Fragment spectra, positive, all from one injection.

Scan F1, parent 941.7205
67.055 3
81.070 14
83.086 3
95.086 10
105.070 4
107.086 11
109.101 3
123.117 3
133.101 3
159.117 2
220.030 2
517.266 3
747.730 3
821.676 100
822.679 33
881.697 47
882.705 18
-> Fragments with one fitting formula: 107.086 C8H11+, 95.086 C7H11+, 81.070 C6H9+. Retention time: 591 s.

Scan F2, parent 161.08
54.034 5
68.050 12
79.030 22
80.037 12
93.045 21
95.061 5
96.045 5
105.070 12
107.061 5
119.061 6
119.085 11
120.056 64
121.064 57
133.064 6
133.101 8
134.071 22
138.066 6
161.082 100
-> Fragments with one fitting formula: 107.061 C6H7N2+, 96.045 C5H6NO+, 95.061 C5H7N2+, 93.045 C5H5N2+, 79.030 C4H3N2+, 68.050 C4H6N+, 54.034 C3H4N+. Retention time: 593 s.

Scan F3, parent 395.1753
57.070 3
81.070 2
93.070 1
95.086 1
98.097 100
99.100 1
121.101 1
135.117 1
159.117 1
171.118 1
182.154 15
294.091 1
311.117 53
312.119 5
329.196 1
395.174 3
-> Fragments with one fitting formula: 98.097 C6H12N+. Retention time: 598 s.

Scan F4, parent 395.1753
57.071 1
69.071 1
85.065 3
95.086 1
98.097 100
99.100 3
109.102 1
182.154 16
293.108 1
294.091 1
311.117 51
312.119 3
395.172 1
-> Fragments with one fitting formula: 98.097 C6H12N+. Retention time: 593 s.

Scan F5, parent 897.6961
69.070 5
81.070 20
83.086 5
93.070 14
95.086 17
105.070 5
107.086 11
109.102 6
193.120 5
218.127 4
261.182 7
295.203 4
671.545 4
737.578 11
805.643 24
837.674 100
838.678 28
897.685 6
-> Fragments with one fitting formula: 109.102 C8H13+, 107.086 C8H11+, 95.086 C7H11+, 93.070 C7H9+, 83.086 C6H11+, 81.070 C6H9+, 69.070 C5H9+. Retention time: 593 s.

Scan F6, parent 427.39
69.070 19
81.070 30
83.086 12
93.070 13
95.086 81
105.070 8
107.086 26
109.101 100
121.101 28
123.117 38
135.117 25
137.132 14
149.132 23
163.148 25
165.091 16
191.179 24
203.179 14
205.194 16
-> Fragments with one fitting formula: 163.148 C12H19+, 149.132 C11H17+, 137.132 C10H17+, 123.117 C9H15+, 109.101 C8H13+, 107.086 C8H11+, 105.070 C8H9+, 95.086 C7H11+, 93.070 C7H9+, 83.086 C6H11+, 81.070 C6H9+, 69.070 C5H9+. Retention time: 592 s.

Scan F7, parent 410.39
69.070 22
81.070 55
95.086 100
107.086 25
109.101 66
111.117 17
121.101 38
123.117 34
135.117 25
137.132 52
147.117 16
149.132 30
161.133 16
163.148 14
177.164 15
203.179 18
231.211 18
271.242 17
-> Fragments with one fitting formula: 163.148 C12H19+, 161.133 C12H17+, 149.132 C11H17+, 147.117 C11H15+, 137.132 C10H17+, 123.117 C9H15+, 111.117 C8H15+, 109.101 C8H13+, 107.086 C8H11+, 95.086 C7H11+, 81.070 C6H9+, 69.070 C5H9+. Retention time: 599 s.

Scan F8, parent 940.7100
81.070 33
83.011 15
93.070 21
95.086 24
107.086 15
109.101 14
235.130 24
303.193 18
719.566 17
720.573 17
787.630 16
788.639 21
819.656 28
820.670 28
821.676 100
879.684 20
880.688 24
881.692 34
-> Fragments with one fitting formula: 109.101 C8H13+, 107.086 C8H11+, 95.086 C7H11+, 93.070 C7H9+, 81.070 C6H9+. Retention time: 599 s.

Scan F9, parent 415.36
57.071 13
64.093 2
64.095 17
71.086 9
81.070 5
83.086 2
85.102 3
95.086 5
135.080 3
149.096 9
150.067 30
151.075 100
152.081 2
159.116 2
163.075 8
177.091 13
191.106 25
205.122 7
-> Fragments with one fitting formula: 149.096 C10H13O+, 71.086 C5H11+, 57.071 C4H9+. Retention time: 594 s.

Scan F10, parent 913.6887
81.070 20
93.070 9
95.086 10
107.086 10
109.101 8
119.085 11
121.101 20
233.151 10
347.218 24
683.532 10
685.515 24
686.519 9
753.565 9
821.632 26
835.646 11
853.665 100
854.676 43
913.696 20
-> Fragments with one fitting formula: 119.085 C9H11+, 109.101 C8H13+, 107.086 C8H11+, 95.086 C7H11+, 93.070 C7H9+, 81.070 C6H9+. Retention time: 591 s.

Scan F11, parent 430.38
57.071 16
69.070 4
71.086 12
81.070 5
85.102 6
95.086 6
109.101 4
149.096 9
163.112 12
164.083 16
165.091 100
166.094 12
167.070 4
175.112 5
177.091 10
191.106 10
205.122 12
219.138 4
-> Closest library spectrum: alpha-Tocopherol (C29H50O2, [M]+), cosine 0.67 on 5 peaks; too weak to name it. Fragments with one fitting formula: 149.096 C10H13O+, 95.086 C7H11+, 85.102 C6H13+, 71.086 C5H11+, 57.071 C4H9+. Retention time: 596 s.

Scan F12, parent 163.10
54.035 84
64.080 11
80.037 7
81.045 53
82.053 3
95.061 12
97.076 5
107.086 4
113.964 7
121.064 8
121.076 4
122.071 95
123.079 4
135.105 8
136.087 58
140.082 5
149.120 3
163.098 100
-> Fragments with one fitting formula: 81.045 C4H5N2+, 54.035 C3H4N+. Retention time: 597 s.

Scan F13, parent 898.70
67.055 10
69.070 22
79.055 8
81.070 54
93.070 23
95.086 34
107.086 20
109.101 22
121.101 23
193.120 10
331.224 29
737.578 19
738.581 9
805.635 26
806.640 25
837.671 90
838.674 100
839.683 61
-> Tentative composition C57H94NaO6+. The selected precursor is its M+1 isotope peak. Retention time: 595 s.

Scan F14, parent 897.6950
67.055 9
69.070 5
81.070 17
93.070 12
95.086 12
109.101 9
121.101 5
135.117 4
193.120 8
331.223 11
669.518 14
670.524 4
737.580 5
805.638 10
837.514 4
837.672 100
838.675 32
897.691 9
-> Fragments with one fitting formula: 109.101 C8H13+, 95.086 C7H11+, 93.070 C7H9+, 81.070 C6H9+, 67.055 C5H7+. Retention time: 597 s.

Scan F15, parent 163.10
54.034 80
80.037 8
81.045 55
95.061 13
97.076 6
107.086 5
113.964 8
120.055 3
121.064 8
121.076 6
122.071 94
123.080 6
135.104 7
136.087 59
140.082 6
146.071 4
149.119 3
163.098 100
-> Fragments with one fitting formula: 107.086 C8H11+, 95.061 C5H7N2+, 81.045 C4H5N2+, 54.034 C3H4N+. Retention time: 594 s.

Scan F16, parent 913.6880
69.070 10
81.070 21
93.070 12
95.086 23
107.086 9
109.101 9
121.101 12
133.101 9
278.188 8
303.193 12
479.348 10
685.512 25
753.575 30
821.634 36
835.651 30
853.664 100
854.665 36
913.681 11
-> Fragments with one fitting formula: 109.101 C8H13+, 107.086 C8H11+, 95.086 C7H11+, 93.070 C7H9+, 81.070 C6H9+, 69.070 C5H9+. Retention time: 595 s.

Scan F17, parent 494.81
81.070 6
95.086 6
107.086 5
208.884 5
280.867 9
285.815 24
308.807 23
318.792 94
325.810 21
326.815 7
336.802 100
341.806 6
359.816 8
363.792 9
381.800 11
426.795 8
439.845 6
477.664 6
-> Reads as inorganic or metal-containing ion. Retention time: 595 s.

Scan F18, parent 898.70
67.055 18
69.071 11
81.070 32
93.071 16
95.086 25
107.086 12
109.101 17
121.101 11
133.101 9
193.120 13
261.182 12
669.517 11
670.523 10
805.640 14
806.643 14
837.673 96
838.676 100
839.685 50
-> Tentative composition C57H94NaO6+. The selected precursor is its M+1 isotope peak. Retention time: 599 s.

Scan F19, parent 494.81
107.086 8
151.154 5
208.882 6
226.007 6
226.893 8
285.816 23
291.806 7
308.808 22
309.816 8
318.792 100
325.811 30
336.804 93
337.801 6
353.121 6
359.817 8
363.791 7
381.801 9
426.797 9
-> Reads as inorganic or metal-containing ion. Retention time: 591 s.

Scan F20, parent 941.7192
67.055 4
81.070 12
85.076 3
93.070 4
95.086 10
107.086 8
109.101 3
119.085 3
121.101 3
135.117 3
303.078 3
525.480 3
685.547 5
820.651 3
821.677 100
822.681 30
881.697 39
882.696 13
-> Fragments with one fitting formula: 107.086 C8H11+, 95.086 C7H11+, 81.070 C6H9+. Retention time: 595 s.

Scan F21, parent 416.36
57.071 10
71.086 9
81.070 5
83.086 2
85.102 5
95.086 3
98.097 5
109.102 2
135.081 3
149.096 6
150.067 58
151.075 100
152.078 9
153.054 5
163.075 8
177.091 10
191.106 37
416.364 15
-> Fragments with one fitting formula: 149.096 C10H13O+, 71.086 C5H11+, 57.071 C4H9+. Retention time: 595 s.

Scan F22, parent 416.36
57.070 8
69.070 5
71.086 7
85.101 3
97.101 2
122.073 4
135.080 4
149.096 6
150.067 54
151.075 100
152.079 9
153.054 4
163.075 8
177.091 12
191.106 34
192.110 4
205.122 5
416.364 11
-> Fragments with one fitting formula: 71.086 C5H11+, 57.070 C4H9+. Retention time: 591 s.

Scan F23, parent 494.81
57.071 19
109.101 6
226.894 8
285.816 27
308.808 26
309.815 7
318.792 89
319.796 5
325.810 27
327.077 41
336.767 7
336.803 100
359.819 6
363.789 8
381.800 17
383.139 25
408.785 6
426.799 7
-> Reads as inorganic or metal-containing ion. Retention time: 598 s.

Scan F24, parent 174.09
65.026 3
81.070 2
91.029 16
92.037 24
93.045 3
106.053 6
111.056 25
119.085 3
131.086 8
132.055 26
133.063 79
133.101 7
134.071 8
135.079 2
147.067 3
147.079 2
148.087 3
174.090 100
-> Fragments with one fitting formula: 134.071 C7H8N3+, 132.055 C7H6N3+, 131.086 C10H11+. Retention time: 598 s.

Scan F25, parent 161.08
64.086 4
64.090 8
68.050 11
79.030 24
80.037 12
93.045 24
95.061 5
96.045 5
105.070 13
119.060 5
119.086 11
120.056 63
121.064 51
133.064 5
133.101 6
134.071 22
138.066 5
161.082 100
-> Fragments with one fitting formula: 96.045 C5H6NO+, 95.061 C5H7N2+, 93.045 C5H5N2+, 79.030 C4H3N2+, 68.050 C4H6N+. Retention time: 599 s.

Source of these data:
Sample origin: Euphorbiaceae
Mass spectrometer: Q-Exactive Plus
Preparation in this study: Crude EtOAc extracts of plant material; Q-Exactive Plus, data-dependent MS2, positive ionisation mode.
Setting: New Caledonia
Material: plant crude extract
Extract: ethyl acetate
Method: Q-Exactive Plus, ddMS2, positive mode
Data set: New Caledonian Euphorbiaceae part1
